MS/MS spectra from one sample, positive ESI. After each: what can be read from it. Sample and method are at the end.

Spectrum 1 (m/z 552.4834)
major at m/z 535.454 [C30H63O7+ (NH3 lost)] 552.483 [C30H66NO7+ (precursor)].
minor at m/z 59.062 89.062 133.087 177.111 283.169 476.231 494.232 517.461.
Which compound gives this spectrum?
Likely formula C30H62O7 ([M+NH4]+, ion C30H66NO7+). A better scan would help confirm this. Retention 266 s.
Ranked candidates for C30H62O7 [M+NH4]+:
CCCCCCCCCCCCCCCCCCOCCOCCOCCOCCOCCOCCO 39%
not listed 61%

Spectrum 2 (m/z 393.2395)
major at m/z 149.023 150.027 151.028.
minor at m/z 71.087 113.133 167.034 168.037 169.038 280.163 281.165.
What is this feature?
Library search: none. Formula candidates: C21H33N2O5+, score 0.13. Retention 244 s.

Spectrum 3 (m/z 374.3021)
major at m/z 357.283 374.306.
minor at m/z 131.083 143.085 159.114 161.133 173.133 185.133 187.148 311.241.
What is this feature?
Tentative composition C24H40NO2+. Retention 256 s.

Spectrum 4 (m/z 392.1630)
major at m/z 149.023 [C8H5O3+] 150.026.
minor at m/z 57.073 71.087 113.132 167.033 [C8H7O4+] 168.037 262.151 279.159 [C16H23O4+ (C5H4ClN lost)] 280.162.
What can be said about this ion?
Tentative composition C21H27ClNO4+. The call may need more than this one scan. Retention 246 s.

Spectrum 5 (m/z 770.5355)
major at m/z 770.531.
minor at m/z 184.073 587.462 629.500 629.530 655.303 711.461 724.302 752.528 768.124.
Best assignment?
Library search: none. No formula scored well. Precursor loses H2O to 752.528, C3H9N to 711.461. Retention 270 s.

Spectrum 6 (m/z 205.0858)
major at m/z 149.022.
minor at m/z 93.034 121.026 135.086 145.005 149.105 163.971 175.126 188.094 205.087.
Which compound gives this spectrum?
Tentative composition C12H13O3+. The call may need more than this one scan. Some main peaks are unassigned, so the spectrum may be mixed. Retention 264 s.

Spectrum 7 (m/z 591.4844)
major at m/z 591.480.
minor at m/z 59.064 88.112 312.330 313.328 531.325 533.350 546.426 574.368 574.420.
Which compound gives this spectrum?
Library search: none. No formula scored well. Precursor loses C2H7N to 546.426. Fragments with one fitting formula: 88.112 C5H14N+. Retention 262 s.

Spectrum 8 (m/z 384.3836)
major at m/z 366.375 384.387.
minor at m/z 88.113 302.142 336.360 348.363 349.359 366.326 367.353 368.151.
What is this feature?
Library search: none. Formula candidates: C24H50NO2+, score 0.95. Top candidate: [M+H]+ of C24H49NO2. If C24H50NO2+: peaks explained: 366.375 C24H48NO+, 348.363 C24H46N+, 336.360 C23H46N+. Precursor loses 2 H2O to 348.363. Retention 266 s.

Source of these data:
Source: Homo sapiens
Time: 24 h
Treatment: oleic acid 200 uM
Material: cultured hepatoma cells
Medium: delipidated serum DMEM
Strain: HuH-7 Lok
Genotype: PPP1R3B knockdown (shRNA 2640)
Method: positive mode QTOF lipidomics
Data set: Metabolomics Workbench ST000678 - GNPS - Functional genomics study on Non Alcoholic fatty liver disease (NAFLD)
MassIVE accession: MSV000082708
